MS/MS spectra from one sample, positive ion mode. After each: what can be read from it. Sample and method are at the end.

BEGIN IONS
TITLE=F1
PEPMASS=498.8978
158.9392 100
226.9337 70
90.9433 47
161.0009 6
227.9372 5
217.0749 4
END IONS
Likely inorganic or metal-containing ion. Retention 719 s.

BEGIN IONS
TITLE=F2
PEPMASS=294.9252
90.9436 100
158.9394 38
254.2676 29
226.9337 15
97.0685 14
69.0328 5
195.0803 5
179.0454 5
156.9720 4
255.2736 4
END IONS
Likely inorganic or metal-containing ion. Retention 719 s.

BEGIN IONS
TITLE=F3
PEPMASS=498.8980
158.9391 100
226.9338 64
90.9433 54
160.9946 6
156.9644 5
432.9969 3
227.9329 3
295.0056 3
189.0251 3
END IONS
Likely inorganic or metal-containing ion. Retention 722 s.

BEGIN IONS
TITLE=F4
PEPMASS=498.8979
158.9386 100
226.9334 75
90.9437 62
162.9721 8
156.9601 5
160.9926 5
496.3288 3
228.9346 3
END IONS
Likely inorganic or metal-containing ion. Retention 724 s.

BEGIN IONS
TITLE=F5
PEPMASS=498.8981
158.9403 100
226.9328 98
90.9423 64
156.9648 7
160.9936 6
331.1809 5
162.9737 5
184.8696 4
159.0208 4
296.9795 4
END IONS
Likely inorganic or metal-containing ion. Retention 726 s.

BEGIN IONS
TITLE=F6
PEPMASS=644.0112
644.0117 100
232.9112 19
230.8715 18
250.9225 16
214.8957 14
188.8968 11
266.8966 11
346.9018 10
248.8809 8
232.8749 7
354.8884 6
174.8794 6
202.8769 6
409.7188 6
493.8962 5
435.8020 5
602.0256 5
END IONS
Likely inorganic or metal-containing ion. A better scan would help confirm this. Retention 744 s.

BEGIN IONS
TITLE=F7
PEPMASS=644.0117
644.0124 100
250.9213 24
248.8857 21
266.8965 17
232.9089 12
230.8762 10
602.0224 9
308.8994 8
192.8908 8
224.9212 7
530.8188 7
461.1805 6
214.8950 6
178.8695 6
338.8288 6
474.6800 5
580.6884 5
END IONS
Likely inorganic or metal-containing ion. A better scan would help confirm this. Retention 745 s.

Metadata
MS platform: maXis
Preparation in this study: Extracts and SPE fractions; UltiMate 3000 UPLC, Kinetex 1.7 um C18 column (50x2.1 mm), maXis Impact HD Q-TOF with ESI, Bruker.
Run type: pooled QC
Method: C18 reversed phase, ESI, maXis Q-TOF
Study: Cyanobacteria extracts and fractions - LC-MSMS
